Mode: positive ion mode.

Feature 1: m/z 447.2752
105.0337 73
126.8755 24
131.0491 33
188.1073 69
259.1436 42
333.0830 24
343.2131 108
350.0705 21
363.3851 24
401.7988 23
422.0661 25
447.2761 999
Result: Tentative composition C27H35N4O2+. tR 3.3 min.
Peak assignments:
  105.0337 C7H5O+
  131.0491 C9H7O+
  188.1073 C12H14NO+
  259.1436 C15H19N2O2+ (C12H16N2 lost)
  343.2131 C19H27N4O2+ (C8H8 lost)
  447.2761 C27H35N4O2+ precursor

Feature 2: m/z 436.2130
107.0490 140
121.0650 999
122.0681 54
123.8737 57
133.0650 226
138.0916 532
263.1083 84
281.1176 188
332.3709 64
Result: Tentative composition C26H30NO5+. tR 3.7 min.
Peak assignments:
  107.0490 C7H7O+
  121.0650 C8H9O+
  133.0650 C9H9O+
  138.0916 C8H12NO+
  281.1176 C18H17O3+ (C8H13NO2 lost)

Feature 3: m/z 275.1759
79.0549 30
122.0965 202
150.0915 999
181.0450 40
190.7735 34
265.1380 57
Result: Low-mass fragments fit 150.0915 C9H12NO+, 122.0965 C8H12N+. Tentative formulas, best first: C16H23N2O2+ (score 0.46, explains 72%). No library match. tR 4.4 min.

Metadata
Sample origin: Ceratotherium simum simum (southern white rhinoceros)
MS platform: Q Exactive
Study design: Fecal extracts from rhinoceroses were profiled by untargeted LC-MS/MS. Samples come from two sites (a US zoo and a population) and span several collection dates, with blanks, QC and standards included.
Health: healthy
Method: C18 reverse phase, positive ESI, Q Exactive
Extract: methanol-water (1:1)
Material: feces
Sex: female
Dataset: SD Zoo - Rhino fecal samples 2019
